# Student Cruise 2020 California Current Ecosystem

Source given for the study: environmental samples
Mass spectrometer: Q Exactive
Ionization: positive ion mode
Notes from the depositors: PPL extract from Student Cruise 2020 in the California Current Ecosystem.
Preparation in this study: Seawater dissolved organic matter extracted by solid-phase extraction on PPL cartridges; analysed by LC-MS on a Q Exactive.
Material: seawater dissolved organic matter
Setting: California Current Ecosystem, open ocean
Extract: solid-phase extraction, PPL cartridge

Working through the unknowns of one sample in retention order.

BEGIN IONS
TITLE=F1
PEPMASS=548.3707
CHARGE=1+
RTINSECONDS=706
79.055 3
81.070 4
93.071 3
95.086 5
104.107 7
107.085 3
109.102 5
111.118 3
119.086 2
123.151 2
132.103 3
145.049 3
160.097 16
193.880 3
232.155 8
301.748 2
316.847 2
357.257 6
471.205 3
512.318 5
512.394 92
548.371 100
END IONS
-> Tentative composition C28H55NO7P+. The call may need more than this one scan.

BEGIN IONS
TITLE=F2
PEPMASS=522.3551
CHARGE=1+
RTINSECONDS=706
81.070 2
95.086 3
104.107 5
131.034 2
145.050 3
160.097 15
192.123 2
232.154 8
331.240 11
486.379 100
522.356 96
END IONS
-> Losses from the precursor: HCl to 486.379. Low-mass fragments fit 104.107 C5H14NO+. Formula: undetermined. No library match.

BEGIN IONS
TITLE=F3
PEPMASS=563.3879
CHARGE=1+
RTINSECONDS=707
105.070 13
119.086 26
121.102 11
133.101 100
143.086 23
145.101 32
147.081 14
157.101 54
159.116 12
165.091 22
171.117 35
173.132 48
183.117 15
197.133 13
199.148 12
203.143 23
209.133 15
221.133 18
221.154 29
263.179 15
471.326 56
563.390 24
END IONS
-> Ion C40H51O2+, likely [M+H]+ of C40H50O2; structure open.
Fragment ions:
  m/z 563.390 C40H51O2+ precursor
  m/z 471.326 C33H43O2+ loss of C7H8
  m/z 221.154 C14H21O2+
  m/z 221.133 C17H17+
  m/z 209.133 C16H17+
  m/z 203.143 C14H19O+
  m/z 199.148 C15H19+
  m/z 197.133 C15H17+
  m/z 183.117 C14H15+
  m/z 173.132 C13H17+
  m/z 171.117 C13H15+
  m/z 165.091 C10H13O2+
  m/z 159.116 C12H15+
  m/z 157.101 C12H13+
  m/z 147.081 C10H11O+
  m/z 145.101 C11H13+
  m/z 143.086 C11H11+
  m/z 133.101 C10H13+
  m/z 121.102 C9H13+
  m/z 119.086 C9H11+
  m/z 105.070 C8H9+

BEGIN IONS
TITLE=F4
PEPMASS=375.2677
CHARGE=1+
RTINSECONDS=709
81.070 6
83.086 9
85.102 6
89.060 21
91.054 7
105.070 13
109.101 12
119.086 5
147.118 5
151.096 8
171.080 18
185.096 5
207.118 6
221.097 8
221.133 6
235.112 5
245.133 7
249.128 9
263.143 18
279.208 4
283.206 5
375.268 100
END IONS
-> Tentative composition C27H35O+. This scan alone may not settle the call.
Fragment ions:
  m/z 375.268 C27H35O+ precursor
  m/z 283.206 C20H27O+ loss of C7H8
  m/z 263.143 C19H19O+
  m/z 249.128 C18H17O+
  m/z 245.133 C19H17+
  m/z 235.112 C17H15O+
  m/z 221.133 C17H17+
  m/z 221.097 C16H13O+
  m/z 207.118 C16H15+
  m/z 185.096 C13H13O+
  m/z 171.080 C12H11O+
  m/z 147.118 C11H15+
  m/z 119.086 C9H11+
  m/z 109.101 C8H13+
  m/z 105.070 C8H9+
  m/z 91.054 C7H7+
  m/z 85.102 C6H13+
  m/z 83.086 C6H11+
  m/z 81.070 C6H9+

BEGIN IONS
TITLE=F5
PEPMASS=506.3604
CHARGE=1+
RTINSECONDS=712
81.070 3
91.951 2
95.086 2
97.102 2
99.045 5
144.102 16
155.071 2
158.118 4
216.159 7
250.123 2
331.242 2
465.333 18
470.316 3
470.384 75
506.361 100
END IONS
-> Low-mass fragments fit 144.102 C7H14NO2+, 99.045 C5H7O2+. Formula: undetermined. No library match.

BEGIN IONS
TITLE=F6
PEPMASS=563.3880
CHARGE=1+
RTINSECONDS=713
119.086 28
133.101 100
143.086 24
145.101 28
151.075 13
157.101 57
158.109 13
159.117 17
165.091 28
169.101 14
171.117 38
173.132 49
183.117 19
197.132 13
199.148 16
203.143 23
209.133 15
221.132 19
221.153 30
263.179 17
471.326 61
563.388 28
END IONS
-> Ion C40H51O2+, likely [M+H]+ of C40H50O2; structure open.
Fragment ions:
  m/z 563.388 C40H51O2+ precursor
  m/z 471.326 C33H43O2+ loss of C7H8
  m/z 221.153 C14H21O2+
  m/z 221.132 C17H17+
  m/z 209.133 C16H17+
  m/z 203.143 C14H19O+
  m/z 197.132 C15H17+
  m/z 183.117 C14H15+
  m/z 173.132 C13H17+
  m/z 171.117 C13H15+
  m/z 169.101 C13H13+
  m/z 165.091 C10H13O2+
  m/z 159.117 C12H15+
  m/z 158.109 C12H14+•
  m/z 157.101 C12H13+
  m/z 151.075 C9H11O2+
  m/z 145.101 C11H13+
  m/z 143.086 C11H11+
  m/z 133.101 C10H13+
  m/z 119.086 C9H11+

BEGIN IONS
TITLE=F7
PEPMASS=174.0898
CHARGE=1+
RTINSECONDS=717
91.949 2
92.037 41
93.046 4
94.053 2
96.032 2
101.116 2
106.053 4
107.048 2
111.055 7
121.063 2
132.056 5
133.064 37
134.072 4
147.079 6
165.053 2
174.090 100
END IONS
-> Losses from the precursor: HCN to 147.079. Low-mass fragments fit 134.072 C7H8N3+, 132.056 C7H6N3+. Formula: undetermined. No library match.

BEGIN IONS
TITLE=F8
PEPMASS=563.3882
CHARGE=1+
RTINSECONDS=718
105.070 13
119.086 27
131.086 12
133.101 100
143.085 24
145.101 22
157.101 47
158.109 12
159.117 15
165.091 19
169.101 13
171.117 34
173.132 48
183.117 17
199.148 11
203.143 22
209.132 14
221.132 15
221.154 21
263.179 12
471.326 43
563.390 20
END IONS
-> Ion C40H51O2+, likely [M+H]+ of C40H50O2; structure open. Likely class: Prenol lipids.
Fragment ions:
  m/z 563.390 C40H51O2+ precursor
  m/z 471.326 C33H43O2+ loss of C7H8
  m/z 263.179 C20H23+
  m/z 221.154 C14H21O2+
  m/z 221.132 C17H17+
  m/z 209.132 C16H17+
  m/z 203.143 C14H19O+
  m/z 199.148 C15H19+
  m/z 183.117 C14H15+
  m/z 173.132 C13H17+
  m/z 171.117 C13H15+
  m/z 169.101 C13H13+
  m/z 165.091 C10H13O2+
  m/z 159.117 C12H15+
  m/z 158.109 C12H14+•
  m/z 157.101 C12H13+
  m/z 145.101 C11H13+
  m/z 143.085 C11H11+
  m/z 133.101 C10H13+
  m/z 131.086 C10H11+
  m/z 119.086 C9H11+
  m/z 105.070 C8H9+

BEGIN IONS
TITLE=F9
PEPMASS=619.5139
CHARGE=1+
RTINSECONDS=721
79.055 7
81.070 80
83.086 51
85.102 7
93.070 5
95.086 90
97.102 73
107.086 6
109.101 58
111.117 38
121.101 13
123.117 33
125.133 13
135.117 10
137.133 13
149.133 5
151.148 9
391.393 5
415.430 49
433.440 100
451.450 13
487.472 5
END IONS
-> Ion C35H71O8+, likely [M+H]+ of C35H70O8; structure open.
Fragment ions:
  m/z 487.472 C30H63O4+
  m/z 151.148 C11H19+
  m/z 149.133 C11H17+
  m/z 137.133 C10H17+
  m/z 135.117 C10H15+
  m/z 125.133 C9H17+
  m/z 123.117 C9H15+
  m/z 121.101 C9H13+
  m/z 111.117 C8H15+
  m/z 109.101 C8H13+
  m/z 107.086 C8H11+
  m/z 97.102 C7H13+
  m/z 95.086 C7H11+
  m/z 93.070 C7H9+
  m/z 85.102 C6H13+
  m/z 83.086 C6H11+
  m/z 81.070 C6H9+
  m/z 79.055 C6H7+

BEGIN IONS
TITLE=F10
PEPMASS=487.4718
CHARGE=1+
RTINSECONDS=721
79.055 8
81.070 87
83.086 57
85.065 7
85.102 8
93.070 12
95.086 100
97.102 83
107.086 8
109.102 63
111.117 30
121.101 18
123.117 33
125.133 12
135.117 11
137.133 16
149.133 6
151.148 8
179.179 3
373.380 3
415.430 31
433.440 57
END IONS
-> [M+H]+ of C30H62O4; a weak lead is triacontane-1,3,27,29-tetrol, CC(O)CC(O)CCCCCCCCCCCCCCCCCCCCCCCC(O)CCO or something close to it.
Fragment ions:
  m/z 433.440 C30H57O+ loss of 3 H2O
  m/z 415.430 C30H55+ loss of H8O4
  m/z 151.148 C11H19+
  m/z 149.133 C11H17+
  m/z 137.133 C10H17+
  m/z 135.117 C10H15+
  m/z 125.133 C9H17+
  m/z 123.117 C9H15+
  m/z 121.101 C9H13+
  m/z 111.117 C8H15+
  m/z 109.102 C8H13+
  m/z 107.086 C8H11+
  m/z 97.102 C7H13+
  m/z 95.086 C7H11+
  m/z 93.070 C7H9+
  m/z 85.102 C6H13+
  m/z 85.065 C5H9O+
  m/z 83.086 C6H11+
  m/z 81.070 C6H9+
  m/z 79.055 C6H7+
Structure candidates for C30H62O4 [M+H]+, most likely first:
  triacontane-1,3,27,29-tetrol, CC(O)CC(O)CCCCCCCCCCCCCCCCCCCCCCCC(O)CCO: 14%
  something else: 86%

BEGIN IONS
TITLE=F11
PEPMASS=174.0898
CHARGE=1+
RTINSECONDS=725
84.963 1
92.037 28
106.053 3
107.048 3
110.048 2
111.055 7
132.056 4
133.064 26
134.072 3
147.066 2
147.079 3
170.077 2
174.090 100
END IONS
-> Losses from the precursor: HCN to 147.079. Low-mass fragments fit 147.066 C6H11O4+, 134.072 C7H8N3+, 132.056 C7H6N3+. Formula: undetermined. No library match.

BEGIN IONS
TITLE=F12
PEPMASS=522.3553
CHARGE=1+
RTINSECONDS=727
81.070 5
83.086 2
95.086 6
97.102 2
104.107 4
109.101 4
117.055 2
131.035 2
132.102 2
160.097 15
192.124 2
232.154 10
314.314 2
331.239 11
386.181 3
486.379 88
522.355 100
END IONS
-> Low-mass fragments fit 95.086 C7H11+, 81.070 C6H9+. Formula: undetermined. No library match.

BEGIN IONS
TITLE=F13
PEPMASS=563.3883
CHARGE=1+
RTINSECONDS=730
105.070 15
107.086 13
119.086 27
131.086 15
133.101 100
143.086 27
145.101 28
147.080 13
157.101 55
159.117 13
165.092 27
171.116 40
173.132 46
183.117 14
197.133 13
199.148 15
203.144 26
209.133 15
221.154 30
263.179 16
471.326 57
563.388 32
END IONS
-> Ion C40H51O2+, likely [M+H]+ of C40H50O2; structure open. Likely class: Prenol lipids.
Fragment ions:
  m/z 563.388 C40H51O2+ precursor
  m/z 471.326 C33H43O2+ loss of C7H8
  m/z 263.179 C20H23+
  m/z 221.154 C14H21O2+
  m/z 209.133 C16H17+
  m/z 203.144 C14H19O+
  m/z 199.148 C15H19+
  m/z 197.133 C15H17+
  m/z 183.117 C14H15+
  m/z 173.132 C13H17+
  m/z 171.116 C13H15+
  m/z 165.092 C10H13O2+
  m/z 159.117 C12H15+
  m/z 157.101 C12H13+
  m/z 147.080 C10H11O+
  m/z 145.101 C11H13+
  m/z 143.086 C11H11+
  m/z 133.101 C10H13+
  m/z 131.086 C10H11+
  m/z 119.086 C9H11+
  m/z 107.086 C8H11+
  m/z 105.070 C8H9+

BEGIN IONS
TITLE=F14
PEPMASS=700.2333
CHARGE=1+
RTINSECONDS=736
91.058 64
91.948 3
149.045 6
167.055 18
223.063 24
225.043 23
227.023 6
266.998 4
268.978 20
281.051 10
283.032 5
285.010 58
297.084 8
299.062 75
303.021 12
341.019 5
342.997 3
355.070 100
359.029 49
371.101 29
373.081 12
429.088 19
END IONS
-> Likely siloxane background ion.

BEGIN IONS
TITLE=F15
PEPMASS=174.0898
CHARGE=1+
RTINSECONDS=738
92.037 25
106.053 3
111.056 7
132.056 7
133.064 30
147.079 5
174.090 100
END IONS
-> Losses from the precursor: HCN to 147.079. Low-mass fragments fit 132.056 C7H6N3+, 111.056 C5H7N2O+. Formula: undetermined. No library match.

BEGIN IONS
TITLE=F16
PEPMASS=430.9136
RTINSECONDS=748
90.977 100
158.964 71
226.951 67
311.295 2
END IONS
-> Likely salt cluster ion: C6H6O12Na7+.

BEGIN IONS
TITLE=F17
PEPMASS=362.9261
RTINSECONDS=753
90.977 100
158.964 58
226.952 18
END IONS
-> Likely inorganic or metal-containing ion.

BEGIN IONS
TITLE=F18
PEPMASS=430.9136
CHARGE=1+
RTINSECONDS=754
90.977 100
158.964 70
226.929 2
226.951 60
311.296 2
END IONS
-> Likely salt cluster ion: C6H6O12Na7+.

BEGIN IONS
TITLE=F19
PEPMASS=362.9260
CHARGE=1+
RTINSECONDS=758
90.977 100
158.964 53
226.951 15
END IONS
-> Likely salt cluster ion: C5H5O10Na6+.

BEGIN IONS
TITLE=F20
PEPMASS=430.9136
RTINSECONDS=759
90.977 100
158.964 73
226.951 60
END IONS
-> Likely salt cluster ion: C6H6O12Na7+.

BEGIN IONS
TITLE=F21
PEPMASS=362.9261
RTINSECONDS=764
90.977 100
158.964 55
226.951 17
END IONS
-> Likely salt cluster ion: C5H5O10Na6+.

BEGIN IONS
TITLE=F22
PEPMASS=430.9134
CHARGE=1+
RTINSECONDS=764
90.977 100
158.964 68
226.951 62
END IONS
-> Likely salt cluster ion: C6H6O12Na7+.
